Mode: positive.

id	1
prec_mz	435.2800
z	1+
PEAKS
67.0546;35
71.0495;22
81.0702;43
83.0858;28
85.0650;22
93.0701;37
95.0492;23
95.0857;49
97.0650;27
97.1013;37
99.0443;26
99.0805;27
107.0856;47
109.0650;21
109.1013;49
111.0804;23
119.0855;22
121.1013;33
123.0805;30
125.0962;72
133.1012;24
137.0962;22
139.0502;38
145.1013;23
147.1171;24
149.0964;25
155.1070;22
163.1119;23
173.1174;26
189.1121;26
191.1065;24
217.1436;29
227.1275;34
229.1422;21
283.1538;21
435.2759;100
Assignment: Low-mass fragments fit 147.1171 C11H15+, 145.1013 C11H13+, 133.1012 C10H13+, 119.0855 C9H11+, 109.1013 C8H13+, 107.0856 C8H11+, 97.1013 C7H13+, 95.0857 C7H11+, 93.0701 C7H9+, 83.0858 C6H11+, 81.0702 C6H9+, 67.0546 C5H7+. No confident formula. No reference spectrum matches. Elutes at 3.4 min.

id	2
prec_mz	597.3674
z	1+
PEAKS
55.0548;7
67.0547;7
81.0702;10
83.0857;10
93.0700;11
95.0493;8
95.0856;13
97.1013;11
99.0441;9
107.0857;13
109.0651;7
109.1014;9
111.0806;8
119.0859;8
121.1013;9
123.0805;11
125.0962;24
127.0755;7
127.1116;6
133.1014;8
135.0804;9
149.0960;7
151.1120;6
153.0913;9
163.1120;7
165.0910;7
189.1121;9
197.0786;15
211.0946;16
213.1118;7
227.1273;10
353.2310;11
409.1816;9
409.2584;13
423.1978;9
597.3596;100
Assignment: Low-mass fragments fit 133.1014 C10H13+, 119.0859 C9H11+, 109.1014 C8H13+, 107.0857 C8H11+, 97.1013 C7H13+, 95.0856 C7H11+, 93.0700 C7H9+, 83.0857 C6H11+, 81.0702 C6H9+, 67.0547 C5H7+, 55.0548 C4H7+. No confident formula. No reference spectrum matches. Elutes at 3.4 min.

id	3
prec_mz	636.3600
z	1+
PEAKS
55.0548;13 C4H7+
67.0546;17 C5H7+
81.0701;19 C6H9+
83.0858;27 C6H11+
93.0700;14 C7H9+
95.0494;12 C6H7O+
95.0856;30 C7H11+
97.0648;11 C6H9O+
97.1013;39 C7H13+
107.0857;23 C8H11+
109.1013;22 C8H13+
111.0804;13 C7H11O+
119.0856;12 C9H11+
121.1014;14
123.0804;14
125.0962;60 C8H13O+
133.1012;11 C10H13+
135.0804;12 C9H11O+
137.0961;10 C9H13O+
139.0759;10 C8H11O2+
141.0910;11 C8H13O2+
149.0961;10 C10H13O+
153.0912;14 C9H13O2+
155.1068;13 C9H15O2+
171.1021;16 C9H15O3+
173.1178;10 C9H17O3+
175.0966;13 C8H15O4+
189.1123;54 C9H17O4+
213.1123;27 C11H17O4+
227.1281;100 C12H19O4+
228.1314;14
245.1385;24 C12H21O5+
431.2267;13 C21H35O9+
462.3222;12 C27H44NO5+
463.3257;35 C24H47O8+
464.3291;10
Assignment: Ion C30H54NO13+, likely [M+NH4]+ of C30H50O13; structure open. Elutes at 3.4 min.

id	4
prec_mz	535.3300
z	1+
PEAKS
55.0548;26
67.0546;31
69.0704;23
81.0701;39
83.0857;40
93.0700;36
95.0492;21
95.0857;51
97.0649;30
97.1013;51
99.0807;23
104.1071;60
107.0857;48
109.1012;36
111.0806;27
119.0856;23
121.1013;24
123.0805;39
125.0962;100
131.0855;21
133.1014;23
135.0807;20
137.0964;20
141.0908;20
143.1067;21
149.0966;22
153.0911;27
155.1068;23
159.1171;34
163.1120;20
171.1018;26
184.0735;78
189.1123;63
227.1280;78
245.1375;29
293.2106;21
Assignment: Low-mass fragments fit 159.1171 C12H15+, 133.1014 C10H13+, 131.0855 C10H11+, 119.0856 C9H11+, 109.1012 C8H13+, 107.0857 C8H11+, 104.1071 C5H14NO+, 97.1013 C7H13+, 95.0857 C7H11+, 93.0700 C7H9+, 83.0857 C6H11+, 81.0701 C6H9+, 69.0704 C5H9+, 67.0546 C5H7+, 55.0548 C4H7+. Commonly read as 104.1071 (choline), though other structures fit. No confident formula. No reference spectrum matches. Elutes at 3.4 min.

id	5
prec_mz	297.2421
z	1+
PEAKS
55.0548;14 C4H7+
57.0704;21 C4H9+
67.0546;70 C5H7+
69.0702;29 C5H9+
71.0859;33 C5H11+
79.0545;18 C6H7+
81.0701;100 C6H9+
83.0857;22 C6H11+
85.0650;13 C5H9O+
85.1013;16 C6H13+
93.0700;30 C7H9+
95.0856;93 C7H11+
97.0649;11 C6H9O+
97.1013;21 C7H13+
99.0805;32 C6H11O+
107.0856;29 C8H11+
109.1013;53 C8H13+
113.0961;19 C7H13O+
119.0856;15 C9H11+
121.1012;34
123.0805;11
123.1168;25 C9H15+
125.0962;20 C8H13O+
133.1012;18 C10H13+
135.1168;28 C10H15+
137.1325;15 C10H17+
139.1118;16 C9H15O+
145.1012;11 C11H13+
147.1170;15 C11H15+
149.1326;13 C11H17+
163.1120;12 C11H15O+
261.1854;16
261.2216;16 C18H29O+
279.1961;25
279.2320;60 C18H31O2+
280.2354;13
Assignment: Ion formula C18H33O3+; adduct and structure open. This scan alone may not settle the call. Elutes at 3.4 min.

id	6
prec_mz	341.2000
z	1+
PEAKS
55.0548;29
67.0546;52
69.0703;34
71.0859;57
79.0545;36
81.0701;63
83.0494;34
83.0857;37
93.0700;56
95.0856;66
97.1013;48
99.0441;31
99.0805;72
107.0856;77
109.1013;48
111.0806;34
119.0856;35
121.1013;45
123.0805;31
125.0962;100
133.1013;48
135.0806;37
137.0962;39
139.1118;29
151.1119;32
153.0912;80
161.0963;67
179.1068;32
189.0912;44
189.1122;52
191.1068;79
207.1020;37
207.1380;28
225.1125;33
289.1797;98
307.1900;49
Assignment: Low-mass fragments fit 133.1013 C10H13+, 119.0856 C9H11+, 109.1013 C8H13+, 107.0856 C8H11+, 97.1013 C7H13+, 95.0856 C7H11+, 93.0700 C7H9+, 83.0857 C6H11+, 81.0701 C6H9+, 79.0545 C6H7+, 71.0859 C5H11+, 69.0703 C5H9+, 67.0546 C5H7+, 55.0548 C4H7+. No confident formula. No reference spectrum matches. Elutes at 3.4 min.

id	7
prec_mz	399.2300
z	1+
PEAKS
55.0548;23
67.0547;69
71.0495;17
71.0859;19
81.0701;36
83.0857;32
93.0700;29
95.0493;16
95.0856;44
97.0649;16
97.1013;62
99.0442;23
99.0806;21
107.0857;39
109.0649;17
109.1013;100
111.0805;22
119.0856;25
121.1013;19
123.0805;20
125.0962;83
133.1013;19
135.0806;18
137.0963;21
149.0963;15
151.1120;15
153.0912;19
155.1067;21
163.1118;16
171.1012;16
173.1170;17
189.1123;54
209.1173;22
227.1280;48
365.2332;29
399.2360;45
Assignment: Low-mass fragments fit 133.1013 C10H13+, 119.0856 C9H11+, 109.1013 C8H13+, 107.0857 C8H11+, 97.1013 C7H13+, 95.0856 C7H11+, 93.0700 C7H9+, 83.0857 C6H11+, 81.0701 C6H9+, 71.0859 C5H11+, 67.0547 C5H7+, 55.0548 C4H7+. Tentative formulas, best first: C20H35N2O4S+, score 0.10; C21H36O5P+, score 0.09. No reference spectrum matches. Elutes at 3.4 min.

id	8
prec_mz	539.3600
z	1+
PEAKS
55.0548;25 C4H7+
67.0547;32 C5H7+
69.0703;22 C5H9+
71.0495;18 C4H7O+
79.0545;20 C6H7+
81.0701;43 C6H9+
83.0858;30 C6H11+
93.0701;41 C7H9+
95.0493;20 C6H7O+
95.0857;41 C7H11+
97.0650;19 C6H9O+
97.1014;62 C7H13+
99.0806;23 C6H11O+
105.0700;21 C8H9+
107.0857;54 C8H11+
109.0650;22 C7H9O+
109.1013;43 C8H13+
111.0806;22 C7H11O+
119.0857;25 C9H11+
121.1014;29
123.0805;24
125.0963;100 C8H13O+
127.1118;26 C8H15O+
133.1014;27 C10H13+
135.0804;24 C9H11O+
143.1069;34 C8H15O2+
147.1171;26 C11H15+
149.0962;22 C10H13O+
151.1120;29 C10H15O+
153.0913;26 C9H13O2+
155.1068;23 C9H15O2+
163.1118;27 C11H15O+
189.1124;45 C9H17O4+
227.1280;84 C12H19O4+
245.1375;27 C12H21O5+
277.2161;37 C18H29O2+
Assignment: Best ion formula, uncertain: C30H51O8+. Elutes at 3.4 min.

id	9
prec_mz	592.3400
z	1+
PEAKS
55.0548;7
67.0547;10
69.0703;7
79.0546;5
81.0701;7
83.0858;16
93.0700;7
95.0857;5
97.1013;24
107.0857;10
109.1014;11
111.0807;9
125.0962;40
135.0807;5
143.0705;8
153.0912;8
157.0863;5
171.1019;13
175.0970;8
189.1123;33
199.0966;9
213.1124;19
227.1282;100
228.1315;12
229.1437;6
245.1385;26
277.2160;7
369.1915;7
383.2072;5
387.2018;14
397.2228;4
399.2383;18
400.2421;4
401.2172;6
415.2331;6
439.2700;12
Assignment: Low-mass fragments fit 109.1014 C8H13+, 107.0857 C8H11+, 97.1013 C7H13+, 95.0857 C7H11+, 93.0700 C7H9+, 83.0858 C6H11+, 81.0701 C6H9+, 79.0546 C6H7+, 69.0703 C5H9+, 67.0547 C5H7+, 55.0548 C4H7+. No confident formula. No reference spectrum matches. Elutes at 3.4 min.

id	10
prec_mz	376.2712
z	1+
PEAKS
67.0547;35 C5H7+
69.0703;29 C5H9+
71.0859;26 C5H11+
79.0545;19 C6H7+
81.0701;45 C6H9+
83.0857;23 C6H11+
93.0700;43 C7H9+
95.0856;50 C7H11+
97.0649;18 C6H9O+
97.1013;30 C7H13+
99.0442;20 C5H7O2+
99.0806;33 C6H11O+
107.0856;43 C8H11+
109.1013;58 C8H13+
119.0856;33 C9H11+
121.1013;42
123.0805;22
125.0962;47 C8H13O+
133.1013;30 C10H13+
135.0805;20 C9H11O+
135.1169;21 C10H15+
137.0963;40 C9H13O+
139.1119;19 C9H15O+
147.1169;22 C11H15+
151.1120;18 C10H15O+
153.0912;51 C9H13O2+
155.1068;50 C9H15O2+
161.0963;27 C11H13O+
171.1018;19 C9H15O3+
173.1177;75 C9H17O3+
189.1122;36 C9H17O4+
197.1172;30 C11H17O3+
277.2161;100 C18H29O2+
278.2195;20
295.2263;61 C18H31O3+
341.1973;22
Assignment: Ion C19H38NO6+, likely [M+NH4]+ of C19H34O6; structure open. This scan alone may not settle the call. Elutes at 3.5 min.

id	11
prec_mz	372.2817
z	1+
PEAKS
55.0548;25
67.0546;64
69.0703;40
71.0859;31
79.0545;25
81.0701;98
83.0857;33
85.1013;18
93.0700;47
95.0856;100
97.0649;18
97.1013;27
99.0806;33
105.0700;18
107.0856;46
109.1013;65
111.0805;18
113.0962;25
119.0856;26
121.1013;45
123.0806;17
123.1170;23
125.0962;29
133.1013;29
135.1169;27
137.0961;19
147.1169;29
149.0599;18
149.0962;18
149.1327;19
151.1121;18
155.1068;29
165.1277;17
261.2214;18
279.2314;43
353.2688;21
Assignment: Low-mass fragments fit 149.1327 C11H17+, 147.1169 C11H15+, 135.1169 C10H15+, 133.1013 C10H13+, 123.1170 C9H15+, 119.0856 C9H11+, 109.1013 C8H13+, 107.0856 C8H11+, 105.0700 C8H9+, 97.1013 C7H13+, 95.0856 C7H11+, 93.0700 C7H9+, 85.1013 C6H13+, 83.0857 C6H11+, 81.0701 C6H9+, 79.0545 C6H7+, 71.0859 C5H11+, 69.0703 C5H9+, 67.0546 C5H7+, 55.0548 C4H7+. No confident formula. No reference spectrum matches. Elutes at 3.5 min.

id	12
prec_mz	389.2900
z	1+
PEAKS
55.0548;12 C4H7+
67.0546;41 C5H7+
69.0703;17 C5H9+
71.0859;22 C5H11+
79.0545;15 C6H7+
81.0701;52 C6H9+
83.0857;19 C6H11+
93.0700;28 C7H9+
95.0856;60 C7H11+
97.1013;18 C7H13+
99.0806;24 C6H11O+
105.0336;14 C7H5O+
107.0857;28 C8H11+
109.1013;67 C8H13+
111.0806;13 C7H11O+
113.0961;16 C7H13O+
119.0856;17 C9H11+
121.1013;26
123.0805;12
123.1169;13 C9H15+
125.0962;29 C8H13O+
133.1013;20 C10H13+
135.1169;19 C10H15+
137.0963;17 C9H13O+
139.1118;14 C9H15O+
147.1170;19 C11H15+
149.0599;34 C9H9O2+
149.1326;17 C11H17+
151.1119;14 C10H15O+
155.1068;93 C9H15O2+
173.1176;100 C9H17O3+
189.1123;20 C9H17O4+
261.2215;14 C18H29O+
277.2160;18 C18H29O2+
279.2314;24 C18H31O2+
353.2702;17 C21H37O4+
Assignment: Ion C21H41O6+, likely [M+H]+ of C21H40O6; structure open. This scan alone may not settle the call. Elutes at 3.5 min.

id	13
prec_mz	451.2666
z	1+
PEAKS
67.0547;11 C5H7+
69.0703;8 C5H9+
71.0495;7 C4H7O+
71.0860;8 C5H11+
81.0701;17 C6H9+
83.0494;8 C5H7O+
83.0857;13 C6H11+
85.0649;9 C5H9O+
93.0699;12 C7H9+
95.0492;8 C6H7O+
95.0857;20 C7H11+
97.0648;10 C6H9O+
97.1014;12 C7H13+
99.0441;11 C5H7O2+
99.0807;12 C6H11O+
105.0700;7 C8H9+
107.0856;17 C8H11+
109.0649;9 C7H9O+
109.1012;16 C8H13+
111.0806;10 C7H11O+
119.0857;8 C9H11+
121.1012;10
123.0806;16
125.0962;18 C8H13O+
133.1011;10 C10H13+
135.0807;8 C9H11O+
137.0966;8 C9H13O+
139.0367;9
147.1168;8 C11H15+
149.0960;8 C10H13O+
165.0910;7 C10H13O2+
193.1225;13 C12H17O2+
195.0998;9
335.1847;8 C19H27O5+
335.2216;12 C20H31O4+
451.2706;100 C25H39O7+ precursor
Assignment: Best ion formula, uncertain: C25H39O7+. This scan alone may not settle the call. Elutes at 3.5 min.

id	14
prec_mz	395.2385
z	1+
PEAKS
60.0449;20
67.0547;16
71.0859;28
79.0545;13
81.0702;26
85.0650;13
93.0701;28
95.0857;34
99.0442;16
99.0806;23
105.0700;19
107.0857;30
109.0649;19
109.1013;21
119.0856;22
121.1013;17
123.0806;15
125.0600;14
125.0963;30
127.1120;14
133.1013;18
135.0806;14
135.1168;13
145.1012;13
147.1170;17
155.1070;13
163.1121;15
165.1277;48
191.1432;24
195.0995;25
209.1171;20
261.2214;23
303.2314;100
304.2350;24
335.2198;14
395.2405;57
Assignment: Losses from the precursor: C2H4O2 to 335.2198. Low-mass fragments fit 147.1170 C11H15+, 145.1012 C11H13+, 135.1168 C10H15+, 133.1013 C10H13+, 119.0856 C9H11+, 109.1013 C8H13+, 107.0857 C8H11+, 105.0700 C8H9+, 95.0857 C7H11+, 93.0701 C7H9+, 81.0702 C6H9+, 79.0545 C6H7+, 71.0859 C5H11+, 67.0547 C5H7+, 60.0449 C2H6NO+. No confident formula. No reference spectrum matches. Elutes at 3.5 min.

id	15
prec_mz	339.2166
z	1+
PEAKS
67.0546;19 C5H7+
71.0859;36 C5H11+
79.0545;12 C6H7+
81.0702;27 C6H9+
85.0650;16 C5H9O+
93.0700;23 C7H9+
95.0493;24 C6H7O+
95.0856;31 C7H11+
99.0441;12 C5H7O2+
99.0806;34 C6H11O+
107.0856;23 C8H11+
109.0649;16 C7H9O+
109.1013;22 C8H13+
119.0856;14 C9H11+
121.1013;19
123.0806;18
125.0962;18 C8H13O+
133.1012;13 C10H13+
135.0805;13 C9H11O+
135.1169;13 C10H15+
137.0963;13 C9H13O+
149.0963;15 C10H13O+
151.1120;100 C10H15O+
153.0913;13 C9H13O2+
163.1119;16 C11H15O+
177.1274;15 C12H17O+
179.1064;14 C11H15O2+
223.1329;19 C13H19O3+
237.1125;18 C13H17O4+
275.2003;21 C18H27O2+
293.2109;81 C18H29O3+
294.2139;17
303.1949;13 C19H27O3+
305.1750;17 C18H25O4+
321.2061;15 C19H29O4+
339.2149;50 C19H31O5+ precursor
Assignment: Ion formula C19H31O5+; adduct and structure open. This scan alone may not settle the call. Elutes at 3.5 min.

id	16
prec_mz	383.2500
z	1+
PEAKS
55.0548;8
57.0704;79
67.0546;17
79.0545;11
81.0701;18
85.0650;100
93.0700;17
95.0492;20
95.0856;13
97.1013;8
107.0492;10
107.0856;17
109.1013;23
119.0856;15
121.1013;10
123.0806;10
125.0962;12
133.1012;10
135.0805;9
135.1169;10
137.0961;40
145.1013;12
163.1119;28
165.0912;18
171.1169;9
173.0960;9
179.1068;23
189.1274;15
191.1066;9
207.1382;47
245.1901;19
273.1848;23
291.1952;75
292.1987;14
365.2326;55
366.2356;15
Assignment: Low-mass fragments fit 171.1169 C13H15+, 145.1013 C11H13+, 135.1169 C10H15+, 133.1012 C10H13+, 119.0856 C9H11+, 109.1013 C8H13+, 107.0856 C8H11+, 97.1013 C7H13+, 95.0856 C7H11+, 93.0700 C7H9+, 81.0701 C6H9+, 79.0545 C6H7+, 67.0546 C5H7+, 57.0704 C4H9+, 55.0548 C4H7+. No confident formula. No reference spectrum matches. Elutes at 3.5 min.

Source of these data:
Organism: Homo sapiens
Instrument: Q Exactive
Run details: material: arm skin swab; method: C18 reverse phase, positive ESI, Q Exactive; extract: ethanol-water (9:1); time: day 5
Keywords: SEED, untargeted metabolomics, fecal
